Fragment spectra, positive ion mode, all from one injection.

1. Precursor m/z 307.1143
307.1147	999	precursor
290.1754	62
289.1473	60
267.1562	315
253.1432	35
243.1591	35
225.1487	116
207.1380	182
153.0911	42	C9H13O2+ (C5H7NaO4 lost)
149.0962	85	C10H13O+ (C4H7NaO5 lost)
143.1068	53	C8H15O2+ (C6H5NaO4 lost)
127.0389	54	C6H7O3+ (C8H13NaO3 lost)
125.0961	48	C8H13O+ (C6H7NaO5 lost)
123.1169	40	C9H15+ (C5H5NaO6 lost)
123.0801	49	C8H11O+ (C6H9NaO5 lost)
121.1013	41	C9H13+ (C5H7NaO6 lost)
119.0857	43	C9H11+ (C5H9NaO6 lost)
109.0650	37	C7H9O+ (C7H11NaO5 lost)
103.0390	69	C4H7O3+
101.0597	49	C5H9O2+
99.0807	34	C6H11O+
99.0441	109	C5H7O2+
95.0858	35	C7H11+
95.0493	49	C6H7O+
85.0287	76	C4H5O2+
81.0702	44	C6H9+
71.0495	53	C4H7O+
69.0340	34	C4H5O+
-> Ion C14H20NaO6+, likely [M+Na]+ of C14H20O6; structure open. This ion alone may not settle the call. tR 2.0 min.

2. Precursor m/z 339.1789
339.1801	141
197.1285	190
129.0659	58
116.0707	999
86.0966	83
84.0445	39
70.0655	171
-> By mass alone: 129.0659 C5H9N2O2+, 116.0707 C5H10NO2+, 86.0966 C5H12N+, 70.0655 C4H8N+. Often a marker: 70.0655 (proline immonium); isomers are possible. tR 2.0 min.

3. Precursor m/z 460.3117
460.3137	86	precursor
447.3469	23
416.2573	71
415.2538	305	C18H39O10+ (C2H7N lost)
371.2292	33
327.2008	25
283.1745	25
221.1383	51	C10H21O5+
178.1158	23
177.1122	270	C8H17O4+
175.1193	31
134.0893	44
133.0859	825	C6H13O3+
131.0705	28
103.0390	56	C4H7O3+
90.0630	46
89.0598	999	C4H9O2+
87.0443	52	C4H7O2+
-> [M+NH4]+ of C20H42O10; best candidate, uncertain: PEG-10EO, CCOCCOCCOCCOCCOCCOCCOCCOCCOCCO. Likely class: Organooxygen compounds. tR 1.9 min.
Possible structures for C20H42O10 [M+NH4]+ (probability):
  PEG-10EO, CCOCCOCCOCCOCCOCCOCCOCCOCCOCCO, p=0.55
  something else, p=0.45

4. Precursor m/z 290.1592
290.1566	122	precursor
255.1228	71	C13H19O5+ (H2O + NH3 lost)
245.1574	160
244.1541	940	C12H22NO4+ (CH2O2 lost)
237.1126	57	C13H17O4+ (2 H2O + NH3 lost)
227.1645	65
209.1537	325
209.1180	73	C12H17O3+ (CH7NO3 lost)
202.1071	62	C9H16NO4+ (C4H8O2 lost)
169.0856	70	C9H13O3+ (C4H11NO3 lost)
153.0909	63	C9H13O2+ (C4H11NO4 lost)
151.1118	55	C10H15O+ (C3H9NO5 lost)
144.1019	424	C7H14NO2+ (C6H10O4 lost)
139.0388	98	C7H7O3+ (C6H17NO3 lost)
133.1011	60	C10H13+ (C3H11NO6 lost)
125.0597	88	C7H9O2+ (C6H15NO4 lost)
123.0805	96	C8H11O+ (C5H13NO5 lost)
109.0645	59	C7H9O+ (C6H15NO5 lost)
107.0857	56	C8H11+ (C5H13NO6 lost)
101.0598	109	C5H9O2+ (C8H15NO4 lost)
99.0440	112	C5H7O2+ (C8H17NO4 lost)
98.0965	217	C6H12N+ (C7H12O6 lost)
95.0855	55	C7H11+ (C6H13NO6 lost)
93.0699	55	C7H9+ (C6H15NO6 lost)
88.0394	999	C3H6NO2+
81.0699	69	C6H9+
73.0287	101	C3H5O2+
71.0494	73	C4H7O+
-> Ion C13H24NO6+, likely [M+H]+ of C13H23NO6; structure open. Likely class: Carboxylic acids and derivatives. A better scan would help confirm this. tR 1.9 min.

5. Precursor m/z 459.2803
447.3426	27
249.1126	38
246.1342	55
177.1121	121	C8H17O4+ (*CCOCCOCCOCCO)
134.0891	33
133.0860	492	C6H13O3+ (*CCOCCOCCO)
117.0545	48	C5H9O3+
103.0391	69	C4H7O3+
99.0441	425	C5H7O2+
90.0631	35
89.0598	999	C4H9O2+ (*CCOCCO)
87.0442	73	C4H7O2+
73.0287	47	C3H5O2+
-> Likely decaethylene glycol, OCCOCCOCCOCCOCCOCCOCCOCCOCCOCCO (C20H42O11, [M+H]+). tR 2.0 min.
Possible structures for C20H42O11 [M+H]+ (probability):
  decaethylene glycol, OCCOCCOCCOCCOCCOCCOCCOCCOCCOCCO, p=0.76
  something else, p=0.24

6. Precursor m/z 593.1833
593.1820	999	precursor
369.2435	46
365.0832	47	C15H18NaO9+
352.2349	37
351.2320	142
335.2367	151
333.2209	195
317.2231	37
301.1056	38	C15H18NaO5+
251.0897	207	C11H16NaO5+
250.0801	331	C11H15NaO5+•
249.1125	54	C14H17O4+
235.1488	47	C18H19+
234.0859	73
227.1433	43	C16H19O+
220.0351	40
209.1327	44	C16H17+
189.0523	398	C9H10NaO3+
185.1324	35	C14H17+
165.0551	36	C9H9O3+
147.0437	36	C9H7O2+
140.0690	106
137.0598	477	C8H9O2+
133.0860	54	C6H13O3+
126.0220	799
123.0442	68	C7H7O2+
121.1017	41	C9H13+
89.0594	111	C4H9O2+
-> Ion C26H34NaO14+, likely [M+Na]+ of C26H34O14; structure open. A better scan would help confirm this. tR 2.0 min.
Possible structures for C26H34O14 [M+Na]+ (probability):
  COc1cc(C(=O)OCC2OC(Oc3c(OC)cc(CC(O)CO)cc3OC)C(O)C(O)C2O)cc(OC)c1O (in silico), p=0.11
  something else, p=0.89

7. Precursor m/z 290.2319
273.1335	107
255.1224	247
249.0730	108
237.1120	321
227.1643	287	C13H23O3+ (C2H9NO lost)
210.1572	144
209.1537	999	C13H21O2+ (C2H11NO2 lost)
195.1016	214
191.1434	172	C13H19O+ (C2H13NO3 lost)
173.1326	123	C13H17+ (C2H15NO4 lost)
153.0913	180	C9H13O2+ (C6H19NO2 lost)
151.1120	195	C10H15O+ (C5H17NO3 lost)
149.0958	110	C10H13O+ (C5H19NO3 lost)
141.0913	102	C8H13O2+ (C7H19NO2 lost)
133.1012	155	C10H13+ (C5H19NO4 lost)
127.1119	223	C8H15O+ (C7H17NO3 lost)
127.0754	139	C7H11O2+ (C8H21NO2 lost)
125.0963	139	C8H13O+ (C7H19NO3 lost)
123.0805	232	C8H11O+ (C7H21NO3 lost)
121.1011	101	C9H13+ (C6H19NO4 lost)
111.0805	100	C7H11O+ (C8H21NO3 lost)
109.1012	140	C8H13+ (C7H19NO4 lost)
109.0648	112	C7H9O+ (C8H23NO3 lost)
101.0597	93	C5H9O2+ (C10H23NO2 lost)
99.0804	104	C6H11O+ (C9H21NO3 lost)
99.0441	194	C5H7O2+ (C10H25NO2 lost)
85.0649	135	C5H9O+
71.0495	129	C4H7O+
-> Best ion formula, uncertain: C15H32NO4+. tR 2.0 min.

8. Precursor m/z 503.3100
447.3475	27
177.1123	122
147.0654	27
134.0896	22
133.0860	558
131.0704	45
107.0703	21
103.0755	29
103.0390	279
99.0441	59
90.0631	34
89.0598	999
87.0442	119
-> Formula candidates: C21H48N2O9P+, score 0.11; C28H43N2O6+, score 0.11; C26H44N2NaO6+, score 0.09. By mass alone: 103.0390 C4H7O3+, 89.0598 C4H9O2+, 87.0442 C4H7O2+. Often a marker: 89.0598 (polyethylene glycol unit); isomers are possible. tR 2.0 min.

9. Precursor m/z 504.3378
504.3366	55	precursor
460.2830	21
459.2797	171	C20H43O11+ (C2H7N lost)
447.3456	37
181.0497	74	C9H9O4+
177.1123	229	C8H17O4+
163.0756	112	C10H11O2+
151.0390	43	C8H7O3+
134.0894	44
133.0859	787	C6H13O3+
131.0703	45	C6H11O3+
131.0493	257	C9H7O+
103.0390	140	C4H7O3+
89.0598	999	C4H9O2+
87.0441	102	C4H7O2+
-> [M+NH4]+ of C22H46O11; best candidate, uncertain: CCOCCOCCOCCOCCOCCOCCOCCOCCOCCOCCO. Likely class: Organooxygen compounds. tR 2.0 min.
Possible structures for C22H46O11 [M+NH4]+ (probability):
  CCOCCOCCOCCOCCOCCOCCOCCOCCOCCOCCO, p=0.61
  OCCOCCOCCOCCOCCCCOCCOCCOCCOCCOCCO, p=0.03
  something else, p=0.36

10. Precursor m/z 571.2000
571.1989	341	precursor
357.1156	25
283.1510	33
239.0906	23
235.0962	23
220.1056	180
219.1019	999	C13H15O3+
209.0810	20
199.0596	36
189.0912	154	C12H13O2+
182.0527	72
181.0496	709	C9H9O4+
175.0370	30
167.0702	103	C9H11O3+
155.0699	21
151.0390	75	C8H7O3+
140.0681	61
85.0286	28
-> Best ion formula, uncertain: C26H35O14+. tR 1.9 min.

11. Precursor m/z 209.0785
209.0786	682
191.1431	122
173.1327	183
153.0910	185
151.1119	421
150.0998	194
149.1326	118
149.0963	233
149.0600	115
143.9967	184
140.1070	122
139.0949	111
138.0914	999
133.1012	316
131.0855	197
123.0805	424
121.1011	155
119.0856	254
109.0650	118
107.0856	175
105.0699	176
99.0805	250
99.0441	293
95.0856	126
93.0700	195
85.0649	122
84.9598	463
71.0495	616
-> Best ion formula, uncertain: C9H14NaO4+. tR 1.9 min.

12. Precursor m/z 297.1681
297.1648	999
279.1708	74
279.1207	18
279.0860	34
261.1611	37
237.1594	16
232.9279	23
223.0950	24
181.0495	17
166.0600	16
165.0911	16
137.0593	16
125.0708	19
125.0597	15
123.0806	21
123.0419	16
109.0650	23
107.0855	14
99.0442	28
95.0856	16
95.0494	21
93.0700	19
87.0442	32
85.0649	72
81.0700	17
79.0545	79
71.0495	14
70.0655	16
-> By mass alone: 123.0806 C8H11O+, 109.0650 C7H9O+, 107.0855 C8H11+, 99.0442 C5H7O2+, 95.0856 C7H11+, 95.0494 C6H7O+, 93.0700 C7H9+, 87.0442 C4H7O2+, 85.0649 C5H9O+, 81.0700 C6H9+, 79.0545 C6H7+, 71.0495 C4H7O+, 70.0655 C4H8N+. Often a marker: 70.0655 (proline immonium); isomers are possible. tR 1.9 min.

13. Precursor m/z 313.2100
313.2117	999	precursor
295.2014	85	C16H27N2O3+ (H2O lost)
295.1499	50
279.0859	45
267.1702	171	C14H23N2O3+ (C2H6O lost)
250.1639	48
249.1599	302	C14H21N2O2+ (C2H8O2 lost)
237.1600	49	C13H21N2O2+ (C3H8O2 lost)
221.1654	37	C13H21N2O+ (C3H8O3 lost)
219.1501	38	C13H19N2O+ (C3H10O3 lost)
210.1206	28
209.1173	139	C12H17O3+ (C4H12N2O lost)
191.1071	28
177.1386	45	C11H17N2+ (C5H12O4 lost)
163.1118	30	C11H15O+ (C5H14N2O3 lost)
151.0391	165	C8H7O3+ (C8H22N2O lost)
127.1117	32	C8H15O+ (C8H14N2O3 lost)
125.0597	64	C7H9O2+ (C9H20N2O2 lost)
123.0805	29	C8H11O+ (C8H18N2O3 lost)
121.1012	33	C9H13+ (C7H16N2O4 lost)
109.0649	35	C7H9O+
99.0443	47	C5H7O2+
97.0649	33	C6H9O+
95.0853	45	C7H11+
95.0490	38	C6H7O+
81.0702	39	C6H9+
71.0496	32	C4H7O+
69.0339	31	C4H5O+
-> Best ion formula, uncertain: C16H29N2O4+. tR 1.9 min.

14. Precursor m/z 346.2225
346.2238	206	precursor
329.1018	245
301.1155	177
299.0905	381
287.1022	158
283.1533	490	C15H23O5+ (C2H9NO lost)
265.1430	573	C15H21O4+ (C2H11NO2 lost)
247.1320	191	C15H19O3+ (C2H13NO3 lost)
193.0498	303
183.1021	162	C10H15O3+ (C7H17NO3 lost)
181.0857	422	C10H13O3+ (C7H19NO3 lost)
181.0504	234	C9H9O4+ (C8H23NO2 lost)
175.0755	425	C11H11O2+ (C6H21NO4 lost)
167.0705	407	C9H11O3+ (C8H21NO3 lost)
151.0756	189	C9H11O2+ (C8H21NO4 lost)
151.0391	157	C8H7O3+ (C9H25NO3 lost)
150.0679	176	C9H10O2+•
149.0962	184	C10H13O+ (C7H19NO5 lost)
149.0599	425	C9H9O2+ (C8H23NO4 lost)
147.0441	237	C9H7O2+ (C8H25NO4 lost)
137.0598	999	C8H9O2+
125.0962	159	C8H13O+
121.0650	207	C8H9O+
109.0651	159	C7H9O+
107.0491	338	C7H7O+
99.0442	173	C5H7O2+
95.0493	150	C6H7O+
85.0286	178	C4H5O2+
-> Ion C17H32NO6+, likely [M+NH4]+ of C17H28O6; structure open. tR 1.9 min.

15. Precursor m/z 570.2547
220.1051	129
219.1017	999	C13H15O3+
201.0910	30
189.0910	101	C12H13O2+
-> Tentatively 5'-Methoxyisolariciresinol 3alpha-O-beta-glucopyranoside, COc1cc2c(cc1O)C(c1cc(OC)c(O)c(OC)c1)C(COC1OC(CO)C(O)C(O)C1O)C(CO)C2 or a related isomer (C27H36O12, [M+NH4]+). Likely class: Lignan glycosides. tR 2.0 min.
Possible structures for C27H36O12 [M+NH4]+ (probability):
  5'-Methoxyisolariciresinol 3alpha-O-beta-glucopyranoside, COc1cc2c(cc1O)C(c1cc(OC)c(O)c(OC)c1)C(COC1OC(CO)C(O)C(O)C1O)C(CO)C2, p=0.18
  Lyoniside, COc1cc(C2c3c(cc(OC)c(O)c3OC)CC(CO)C2COC2OCC(O)C(O)C2O)cc(OC)c1O, p=0.13
  something else, p=0.69

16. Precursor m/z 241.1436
223.1323	132	C13H19O3+ (H2O lost)
223.0987	55
205.1224	97	C13H17O2+ (2 H2O lost)
197.1295	100
181.1222	65	C11H17O2+ (C2H4O2 lost)
180.0738	81
179.0703	594	C10H11O3+ (C3H10O lost)
177.0912	57	C11H13O2+ (C2H8O2 lost)
165.0912	68	C10H13O2+ (C3H8O2 lost)
163.1119	107	C11H15O+ (C2H6O3 lost)
161.0964	67	C11H13O+ (C2H8O3 lost)
141.0909	83	C8H13O2+ (C5H8O2 lost)
137.0960	69	C9H13O+ (C4H8O3 lost)
136.0472	87
135.0799	69	C9H11O+ (C4H10O3 lost)
135.0441	999
125.0963	58	C8H13O+ (C5H8O3 lost)
125.0596	58	C7H9O2+ (C6H12O2 lost)
123.0805	105	C8H11O+ (C5H10O3 lost)
111.0806	57	C7H11O+ (C6H10O3 lost)
109.0649	94	C7H9O+ (C6H12O3 lost)
107.0857	84	C8H11+ (C5H10O4 lost)
99.0441	364	C5H7O2+ (C8H14O2 lost)
97.0648	70	C6H9O+ (C7H12O3 lost)
95.0855	76	C7H11+ (C6H10O4 lost)
95.0492	69	C6H7O+ (C7H14O3 lost)
81.0701	57	C6H9+ (C7H12O4 lost)
71.0495	101	C4H7O+ (C9H14O3 lost)
-> The ion is C13H21O4+. A better scan would help confirm this. tR 2.0 min.
Possible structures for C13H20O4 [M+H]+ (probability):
  tridecane-2,5,8,11-tetrone, CCC(=O)CCC(=O)CCC(=O)CCC(C)=O, p=0.09
  tridecane-2,5,8,12-tetrone, CC(=O)CCCC(=O)CCC(=O)CCC(C)=O, p=0.05
  tridecane-2,5,9,12-tetrone, CC(=O)CCC(=O)CCCC(=O)CCC(C)=O, p=0.05
  something else, p=0.81

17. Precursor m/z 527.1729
527.1735	999	precursor
319.1455	25
318.1417	86
318.0876	27
317.1384	526	C18H21O5+
317.0843	553
300.1299	27
299.1269	177	C18H19O4+
283.1504	112
273.1109	30	C16H17O4+
271.0964	82	C16H15O4+
233.0789	119
207.1014	83	C12H15O3+
189.0910	212	C12H13O2+
181.0495	26
175.0755	138	C11H11O2+
169.0490	27
164.0790	77
163.0755	748	C10H11O2+
152.0786	27
151.0753	225	C9H11O2+
151.0392	151	C8H7O3+
149.0602	73	C9H9O2+
140.0684	85
137.0598	317	C8H9O2+
121.0285	70	C7H5O2+
97.0284	30	C5H5O2+
85.0285	25
-> Ion C24H31O13+, likely [M+H]+ of C24H30O13; structure open. A better scan would help confirm this. tR 2.0 min.

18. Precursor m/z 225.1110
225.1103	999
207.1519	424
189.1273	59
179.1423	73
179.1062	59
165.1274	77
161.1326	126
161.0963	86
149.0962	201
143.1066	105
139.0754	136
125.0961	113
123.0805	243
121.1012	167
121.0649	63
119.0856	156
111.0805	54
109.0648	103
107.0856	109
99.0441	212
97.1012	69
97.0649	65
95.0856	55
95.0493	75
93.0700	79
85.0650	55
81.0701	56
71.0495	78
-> Mass differences fit CH2O2 to 179.1062, C5H8O4 to 93.0700. By mass alone: 149.0962 C10H13O+, 121.1012 C9H13+, 121.0649 C8H9O+, 119.0856 C9H11+, 107.0856 C8H11+, 99.0441 C5H7O2+, 97.1012 C7H13+, 97.0649 C6H9O+, 95.0856 C7H11+, 95.0493 C6H7O+, 93.0700 C7H9+, 85.0650 C5H9O+, 81.0701 C6H9+, 71.0495 C4H7O+. tR 1.9 min.

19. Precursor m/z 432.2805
416.2566	26
415.2540	116	C18H39O10+ (NH3 lost)
221.1385	29
177.1122	169	C8H17O4+ (*CCOCCOCCOCCO)
134.0893	42
133.0859	643	C6H13O3+ (*CCOCCOCCO)
90.0630	39
89.0598	999	C4H9O2+ (*CCOCCO)
87.0442	56	C4H7O2+
-> Likely Nonaethylene glycol, OCCOCCOCCOCCOCCOCCOCCOCCOCCO (C18H38O10, [M+NH4]+). Likely class: Organooxygen compounds. tR 1.9 min.
Possible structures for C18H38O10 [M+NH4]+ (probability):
  Nonaethylene glycol, OCCOCCOCCOCCOCCOCCOCCOCCOCCO, p=0.88
  something else, p=0.12

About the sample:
Source: Homo sapiens
MS platform: Q Exactive
Method: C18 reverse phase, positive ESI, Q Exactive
Extract: ethanol-water (9:1)
Time: day 1
Material: feces
Keywords: SEED, untargeted metabolomics, fecal
